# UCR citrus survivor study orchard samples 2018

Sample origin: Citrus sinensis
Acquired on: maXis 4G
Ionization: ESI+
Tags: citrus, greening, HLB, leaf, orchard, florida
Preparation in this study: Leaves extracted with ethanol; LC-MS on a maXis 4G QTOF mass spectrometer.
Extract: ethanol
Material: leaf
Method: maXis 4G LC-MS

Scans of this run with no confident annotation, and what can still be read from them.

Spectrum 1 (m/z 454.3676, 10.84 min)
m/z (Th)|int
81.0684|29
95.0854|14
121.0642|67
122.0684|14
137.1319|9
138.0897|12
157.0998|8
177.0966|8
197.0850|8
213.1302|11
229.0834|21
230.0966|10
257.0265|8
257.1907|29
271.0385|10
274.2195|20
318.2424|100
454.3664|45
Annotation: Small ions: 137.1319 C10H17+, 121.0642 C8H9O+, 95.0854 C7H11+. Candidate ion formulas, none certain: C30H48NO2+, score 0.36. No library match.

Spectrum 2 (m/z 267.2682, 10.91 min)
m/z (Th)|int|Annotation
81.0704|39|C6H9+
83.0825|13|
85.1004|100|C6H13+
86.1041|11|
95.0857|77|C7H11+
97.1026|32|
109.1019|18|C8H13+
111.1111|16|
113.1292|15|
137.1387|12|
140.9776|20|
175.0375|12|
210.1197|13|
211.0966|12|
221.1649|17|
249.1119|14|
252.0741|16|
263.0799|10|
Annotation: C18H35O+; most likely C18H34O as [M+H]+. No structure assigned.

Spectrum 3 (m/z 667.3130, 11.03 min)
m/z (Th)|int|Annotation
277.1830|19|C20H23N+•
333.2057|12|C20H29O4+
335.1820|89|C14H27N2O7+
336.1862|12|
391.2110|57|C22H31O6+
393.2013|11|C20H29N2O6+
407.2278|16|C20H31N4O5+
421.2379|23|
451.2057|18|
465.2242|18|C26H31N3O5+•
466.2339|13|C26H32N3O5+
493.2625|10|C36H33N2+
503.2438|15|
549.2921|16|
566.2914|28|C36H40NO5+
567.2920|17|
593.2767|13|
667.3087|100|C38H43N4O7+ precursor
Annotation: Best ion formula, uncertain: C38H43N4O7+.
